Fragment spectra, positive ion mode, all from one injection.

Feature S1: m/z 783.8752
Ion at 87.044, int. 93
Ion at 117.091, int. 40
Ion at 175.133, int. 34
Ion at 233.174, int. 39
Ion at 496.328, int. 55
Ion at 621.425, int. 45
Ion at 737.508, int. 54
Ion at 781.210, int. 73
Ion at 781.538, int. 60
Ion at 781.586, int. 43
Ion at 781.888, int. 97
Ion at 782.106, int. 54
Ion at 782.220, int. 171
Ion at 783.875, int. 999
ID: Fragments with one fitting formula: 117.091 C6H13O2+, 87.044 C4H7O2+. It comes off at 9.7 min.

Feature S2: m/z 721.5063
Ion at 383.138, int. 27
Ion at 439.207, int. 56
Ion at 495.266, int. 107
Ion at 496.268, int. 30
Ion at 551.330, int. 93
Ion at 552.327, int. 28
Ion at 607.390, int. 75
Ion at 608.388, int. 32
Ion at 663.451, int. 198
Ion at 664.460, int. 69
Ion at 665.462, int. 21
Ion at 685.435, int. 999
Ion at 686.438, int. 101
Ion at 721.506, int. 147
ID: Tentative composition C44H70N2O4P+. Another ion of the same compound would help confirm this. Much of the strong signal is not assigned to this ion. It comes off at 10.3 min.

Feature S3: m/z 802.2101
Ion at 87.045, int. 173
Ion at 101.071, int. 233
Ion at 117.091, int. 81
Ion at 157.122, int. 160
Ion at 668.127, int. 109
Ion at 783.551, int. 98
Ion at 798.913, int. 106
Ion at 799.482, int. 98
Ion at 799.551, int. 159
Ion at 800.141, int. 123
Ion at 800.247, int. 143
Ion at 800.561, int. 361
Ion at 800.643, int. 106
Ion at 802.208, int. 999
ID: Fragments with one fitting formula: 157.122 C9H17O2+, 117.091 C6H13O2+, 101.071 C4H9N2O+. It comes off at 10.0 min.

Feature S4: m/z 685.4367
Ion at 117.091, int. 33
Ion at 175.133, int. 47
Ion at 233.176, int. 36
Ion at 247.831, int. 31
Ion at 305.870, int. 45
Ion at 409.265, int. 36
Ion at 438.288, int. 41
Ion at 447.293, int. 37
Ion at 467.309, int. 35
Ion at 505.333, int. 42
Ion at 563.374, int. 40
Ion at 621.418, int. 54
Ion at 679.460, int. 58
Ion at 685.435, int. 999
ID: Tentative composition C42H63NaO4P+. Another ion of the same compound would help confirm this. It comes off at 10.2 min.

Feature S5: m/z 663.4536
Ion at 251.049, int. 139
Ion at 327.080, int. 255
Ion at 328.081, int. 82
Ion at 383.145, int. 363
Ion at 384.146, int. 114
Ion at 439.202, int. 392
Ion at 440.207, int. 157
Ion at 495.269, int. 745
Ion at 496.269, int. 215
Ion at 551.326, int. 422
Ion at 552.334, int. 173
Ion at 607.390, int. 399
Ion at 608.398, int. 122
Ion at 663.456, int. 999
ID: The ion is C42H64O4P+. It comes off at 10.3 min.

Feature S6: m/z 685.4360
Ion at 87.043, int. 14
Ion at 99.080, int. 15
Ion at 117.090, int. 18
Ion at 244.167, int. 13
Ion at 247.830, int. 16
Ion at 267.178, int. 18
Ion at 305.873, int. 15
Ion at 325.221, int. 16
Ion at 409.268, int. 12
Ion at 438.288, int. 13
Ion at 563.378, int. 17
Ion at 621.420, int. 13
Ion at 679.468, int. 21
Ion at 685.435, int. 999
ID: Tentative composition C42H63NaO4P+. Another ion of the same compound would help confirm this. It comes off at 10.3 min.

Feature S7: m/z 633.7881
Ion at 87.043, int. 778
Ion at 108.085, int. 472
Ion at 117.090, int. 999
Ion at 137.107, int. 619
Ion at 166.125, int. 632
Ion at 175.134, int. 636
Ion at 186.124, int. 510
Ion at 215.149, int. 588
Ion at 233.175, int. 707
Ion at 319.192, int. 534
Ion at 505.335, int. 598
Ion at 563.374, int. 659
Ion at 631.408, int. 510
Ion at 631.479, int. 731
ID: Not annotated. It comes off at 9.8 min.

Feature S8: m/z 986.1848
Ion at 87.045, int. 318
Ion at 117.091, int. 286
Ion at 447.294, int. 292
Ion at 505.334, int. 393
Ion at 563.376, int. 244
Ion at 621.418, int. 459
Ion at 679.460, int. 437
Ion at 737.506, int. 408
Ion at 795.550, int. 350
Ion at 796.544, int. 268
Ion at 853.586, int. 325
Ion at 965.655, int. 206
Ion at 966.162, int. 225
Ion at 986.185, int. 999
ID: Fragments with one fitting formula: 117.091 C6H13O2+, 87.045 C4H7O2+. It comes off at 10.0 min.

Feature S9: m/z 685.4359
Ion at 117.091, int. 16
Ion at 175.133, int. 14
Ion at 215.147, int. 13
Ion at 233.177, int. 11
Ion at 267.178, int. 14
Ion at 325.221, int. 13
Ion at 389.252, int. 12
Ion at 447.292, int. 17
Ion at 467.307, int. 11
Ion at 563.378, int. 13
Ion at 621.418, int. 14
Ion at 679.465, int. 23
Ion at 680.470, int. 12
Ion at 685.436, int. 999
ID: Tentative composition C42H63NaO4P+. Another ion of the same compound would help confirm this. It comes off at 10.3 min.

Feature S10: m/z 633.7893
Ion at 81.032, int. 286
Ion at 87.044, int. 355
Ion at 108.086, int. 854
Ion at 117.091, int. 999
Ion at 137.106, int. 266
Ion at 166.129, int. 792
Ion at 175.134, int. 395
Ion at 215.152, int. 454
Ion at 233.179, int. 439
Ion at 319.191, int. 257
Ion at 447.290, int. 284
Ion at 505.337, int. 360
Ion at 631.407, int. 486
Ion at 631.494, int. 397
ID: Fragments with one fitting formula: 117.091 C6H13O2+, 87.044 C4H7O2+. It comes off at 9.7 min.

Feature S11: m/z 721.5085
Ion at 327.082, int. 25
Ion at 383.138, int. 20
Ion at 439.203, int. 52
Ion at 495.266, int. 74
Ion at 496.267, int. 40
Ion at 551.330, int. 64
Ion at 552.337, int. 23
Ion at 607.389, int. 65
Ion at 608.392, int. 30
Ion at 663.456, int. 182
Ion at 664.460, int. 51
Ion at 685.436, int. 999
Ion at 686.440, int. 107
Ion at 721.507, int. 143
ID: Tentative composition C44H70N2O4P+. Another ion of the same compound would help confirm this. Much of the strong signal is not assigned to this ion. It comes off at 10.3 min.

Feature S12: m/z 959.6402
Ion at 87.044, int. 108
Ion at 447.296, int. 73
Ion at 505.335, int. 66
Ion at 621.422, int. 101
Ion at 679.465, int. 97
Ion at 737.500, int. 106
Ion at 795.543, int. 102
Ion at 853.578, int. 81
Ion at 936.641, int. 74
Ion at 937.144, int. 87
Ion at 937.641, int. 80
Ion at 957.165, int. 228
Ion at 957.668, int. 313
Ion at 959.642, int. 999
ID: Fragments with one fitting formula: 87.044 C4H7O2+. It comes off at 9.9 min.

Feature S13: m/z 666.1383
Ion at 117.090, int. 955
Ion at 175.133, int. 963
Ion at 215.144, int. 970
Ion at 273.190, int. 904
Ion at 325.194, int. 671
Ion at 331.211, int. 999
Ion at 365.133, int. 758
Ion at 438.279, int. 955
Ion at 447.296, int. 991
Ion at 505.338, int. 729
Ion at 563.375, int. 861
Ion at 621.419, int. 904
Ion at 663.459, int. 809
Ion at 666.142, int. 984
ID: Likely inorganic or metal-containing ion. This scan alone may not settle the call. Confidence 0.73. It comes off at 9.9 min.

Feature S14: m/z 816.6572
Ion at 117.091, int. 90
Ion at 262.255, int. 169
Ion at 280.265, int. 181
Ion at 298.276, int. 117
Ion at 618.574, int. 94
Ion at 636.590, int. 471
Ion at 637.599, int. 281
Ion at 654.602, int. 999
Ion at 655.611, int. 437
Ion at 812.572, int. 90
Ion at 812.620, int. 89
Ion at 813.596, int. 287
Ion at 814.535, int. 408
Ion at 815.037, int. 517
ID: C46H90NO10+; most likely C46H89NO10 as [M+H]+. No structure assigned. It comes off at 9.9 min.

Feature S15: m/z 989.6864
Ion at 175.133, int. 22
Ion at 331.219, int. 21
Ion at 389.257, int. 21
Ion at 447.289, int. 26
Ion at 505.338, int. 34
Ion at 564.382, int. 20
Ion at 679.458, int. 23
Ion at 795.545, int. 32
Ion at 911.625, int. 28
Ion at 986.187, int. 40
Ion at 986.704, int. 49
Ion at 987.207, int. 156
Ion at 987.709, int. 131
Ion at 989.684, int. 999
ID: Unassigned. It comes off at 9.9 min.

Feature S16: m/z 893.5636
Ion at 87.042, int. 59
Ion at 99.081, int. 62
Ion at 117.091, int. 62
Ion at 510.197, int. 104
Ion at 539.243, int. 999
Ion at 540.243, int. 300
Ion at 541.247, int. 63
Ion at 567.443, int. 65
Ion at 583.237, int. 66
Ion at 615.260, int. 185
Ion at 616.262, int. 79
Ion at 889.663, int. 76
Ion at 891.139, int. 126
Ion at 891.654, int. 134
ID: Fragments with one fitting formula: 117.091 C6H13O2+, 99.081 C6H11O+. It comes off at 10.0 min.

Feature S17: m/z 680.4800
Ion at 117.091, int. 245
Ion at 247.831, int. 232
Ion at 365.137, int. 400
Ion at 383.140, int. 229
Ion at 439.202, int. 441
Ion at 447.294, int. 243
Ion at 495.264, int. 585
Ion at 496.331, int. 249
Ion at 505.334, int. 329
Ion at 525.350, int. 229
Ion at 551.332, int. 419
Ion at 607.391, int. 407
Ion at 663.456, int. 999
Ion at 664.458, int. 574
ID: Tentative composition C42H67NO4P+. It comes off at 10.3 min.

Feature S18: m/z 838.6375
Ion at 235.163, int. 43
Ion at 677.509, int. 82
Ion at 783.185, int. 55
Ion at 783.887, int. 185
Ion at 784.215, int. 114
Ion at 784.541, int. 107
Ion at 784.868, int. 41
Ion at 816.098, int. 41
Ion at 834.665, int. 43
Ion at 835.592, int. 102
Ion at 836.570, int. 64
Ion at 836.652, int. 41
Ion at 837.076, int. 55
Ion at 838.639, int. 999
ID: The ion is C46H89NNaO10+. Another ion of the same compound would help confirm this. It comes off at 9.9 min.

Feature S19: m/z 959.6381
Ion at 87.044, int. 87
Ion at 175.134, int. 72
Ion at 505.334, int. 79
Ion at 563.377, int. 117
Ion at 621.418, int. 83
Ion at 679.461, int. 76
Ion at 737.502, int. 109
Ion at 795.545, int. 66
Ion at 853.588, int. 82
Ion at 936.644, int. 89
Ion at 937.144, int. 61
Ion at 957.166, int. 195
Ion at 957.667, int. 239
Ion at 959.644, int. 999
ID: Fragments with one fitting formula: 87.044 C4H7O2+. It comes off at 9.8 min.

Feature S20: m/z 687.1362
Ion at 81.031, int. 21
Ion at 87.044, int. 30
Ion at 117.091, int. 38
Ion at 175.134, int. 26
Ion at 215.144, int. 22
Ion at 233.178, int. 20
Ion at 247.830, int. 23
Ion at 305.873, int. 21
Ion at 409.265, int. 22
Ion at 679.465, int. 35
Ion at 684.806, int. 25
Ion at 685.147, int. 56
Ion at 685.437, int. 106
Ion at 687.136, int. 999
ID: Fragments with one fitting formula: 117.091 C6H13O2+, 87.044 C4H7O2+. It comes off at 10.2 min.

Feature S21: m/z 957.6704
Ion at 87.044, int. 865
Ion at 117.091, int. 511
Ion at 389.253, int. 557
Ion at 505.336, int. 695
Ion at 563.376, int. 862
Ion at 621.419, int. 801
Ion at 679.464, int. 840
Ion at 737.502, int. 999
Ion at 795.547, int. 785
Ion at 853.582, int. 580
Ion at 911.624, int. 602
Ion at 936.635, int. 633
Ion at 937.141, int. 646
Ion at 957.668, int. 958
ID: Fragments with one fitting formula: 87.044 C4H7O2+. It comes off at 9.8 min.

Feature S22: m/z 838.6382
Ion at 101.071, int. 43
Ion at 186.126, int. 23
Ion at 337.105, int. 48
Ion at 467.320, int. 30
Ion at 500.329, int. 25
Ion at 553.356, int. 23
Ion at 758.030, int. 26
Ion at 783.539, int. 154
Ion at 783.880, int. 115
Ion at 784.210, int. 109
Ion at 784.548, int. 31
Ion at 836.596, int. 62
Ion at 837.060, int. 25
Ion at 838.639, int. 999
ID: The ion is C46H89NNaO10+. Another ion of the same compound would help confirm this. It comes off at 9.9 min.

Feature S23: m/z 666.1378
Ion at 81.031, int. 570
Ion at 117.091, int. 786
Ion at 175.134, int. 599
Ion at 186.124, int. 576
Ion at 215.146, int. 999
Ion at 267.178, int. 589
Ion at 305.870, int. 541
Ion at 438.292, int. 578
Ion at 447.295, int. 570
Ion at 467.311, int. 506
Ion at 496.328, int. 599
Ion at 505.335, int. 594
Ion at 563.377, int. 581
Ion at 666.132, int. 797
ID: Likely inorganic or metal-containing ion. This scan alone may not settle the call. Confidence 0.61. It comes off at 9.9 min.

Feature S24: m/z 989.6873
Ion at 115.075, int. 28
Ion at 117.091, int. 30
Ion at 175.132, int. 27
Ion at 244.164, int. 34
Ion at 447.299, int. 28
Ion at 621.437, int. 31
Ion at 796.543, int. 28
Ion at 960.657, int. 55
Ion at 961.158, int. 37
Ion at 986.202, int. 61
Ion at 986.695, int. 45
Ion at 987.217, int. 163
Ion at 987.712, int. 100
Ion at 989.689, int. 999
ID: Fragments with one fitting formula: 117.091 C6H13O2+, 115.075 C6H11O2+. It comes off at 9.9 min.

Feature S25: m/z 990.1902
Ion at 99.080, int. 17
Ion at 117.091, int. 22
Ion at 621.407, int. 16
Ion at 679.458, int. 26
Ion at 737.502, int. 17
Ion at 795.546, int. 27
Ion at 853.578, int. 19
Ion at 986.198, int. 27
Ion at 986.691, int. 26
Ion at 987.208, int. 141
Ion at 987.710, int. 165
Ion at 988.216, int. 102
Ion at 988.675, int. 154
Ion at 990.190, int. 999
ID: Fragments with one fitting formula: 117.091 C6H13O2+, 99.080 C6H11O+. It comes off at 9.9 min.

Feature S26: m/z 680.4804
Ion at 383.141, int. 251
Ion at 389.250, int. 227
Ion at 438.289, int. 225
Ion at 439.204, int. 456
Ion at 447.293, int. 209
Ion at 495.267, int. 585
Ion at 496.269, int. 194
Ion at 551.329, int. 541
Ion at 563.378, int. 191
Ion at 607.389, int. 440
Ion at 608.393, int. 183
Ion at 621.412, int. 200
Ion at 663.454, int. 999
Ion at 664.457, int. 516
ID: [M+NH4]+ of C42H63O4P, probably Tris(2,4-di-tert-butylphenyl)phosphate, CC(C)(C)c1ccc(OP(=O)(Oc2ccc(C(C)(C)C)cc2C(C)(C)C)Oc2ccc(C(C)(C)C)cc2C(C)(C)C)c(C(C)(C)C)c1. Confidence 0.79. It comes off at 10.3 min.
Candidates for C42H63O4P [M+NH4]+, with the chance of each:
  Tris(2,4-di-tert-butylphenyl)phosphate, CC(C)(C)c1ccc(OP(=O)(Oc2ccc(C(C)(C)C)cc2C(C)(C)C)Oc2ccc(C(C)(C)C)cc2C(C)(C)C)c(C(C)(C)C)c1, p=79%
  other, p=21%
Peaks:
  383.141 C22H24O4P+
  438.289 C25H43O4P+•
  439.204 C26H32O4P+
  495.267 C30H40O4P+ loss of C12H27N
  551.329 C34H48O4P+ loss of C8H19N
  607.389 C38H56O4P+ loss of C4H11N
  663.454 C42H64O4P+ loss of NH3

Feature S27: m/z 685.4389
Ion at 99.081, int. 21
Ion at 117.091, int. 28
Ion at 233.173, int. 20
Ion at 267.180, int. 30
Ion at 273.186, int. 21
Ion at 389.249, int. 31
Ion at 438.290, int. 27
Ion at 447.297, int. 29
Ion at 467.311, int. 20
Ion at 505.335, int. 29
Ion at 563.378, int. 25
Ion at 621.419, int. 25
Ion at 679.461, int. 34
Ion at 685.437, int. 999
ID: Tentative composition C42H63NaO4P+. Another ion of the same compound would help confirm this. It comes off at 10.3 min.

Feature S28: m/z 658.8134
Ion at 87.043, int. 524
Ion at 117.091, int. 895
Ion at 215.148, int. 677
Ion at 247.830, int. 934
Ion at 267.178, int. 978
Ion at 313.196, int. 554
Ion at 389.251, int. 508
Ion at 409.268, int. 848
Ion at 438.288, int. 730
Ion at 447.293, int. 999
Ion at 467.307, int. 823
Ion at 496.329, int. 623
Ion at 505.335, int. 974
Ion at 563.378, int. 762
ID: Fragments with one fitting formula: 117.091 C6H13O2+. It comes off at 10.0 min.

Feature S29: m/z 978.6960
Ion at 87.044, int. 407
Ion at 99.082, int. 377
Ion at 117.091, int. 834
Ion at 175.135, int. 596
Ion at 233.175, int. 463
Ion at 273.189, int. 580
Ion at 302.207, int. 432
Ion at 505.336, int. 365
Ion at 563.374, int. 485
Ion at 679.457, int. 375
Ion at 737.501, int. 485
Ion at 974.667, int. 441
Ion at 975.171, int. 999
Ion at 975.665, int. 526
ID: Fragments with one fitting formula: 117.091 C6H13O2+, 87.044 C4H7O2+. It comes off at 10.0 min.

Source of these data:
Species: Homo sapiens
Acquired on: maXis
Preparation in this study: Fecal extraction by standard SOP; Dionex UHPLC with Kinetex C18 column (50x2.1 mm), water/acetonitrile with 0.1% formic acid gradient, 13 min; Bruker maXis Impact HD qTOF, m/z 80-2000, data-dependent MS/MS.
Run details: material: feces
Dataset: Danone fermentation study
MassIVE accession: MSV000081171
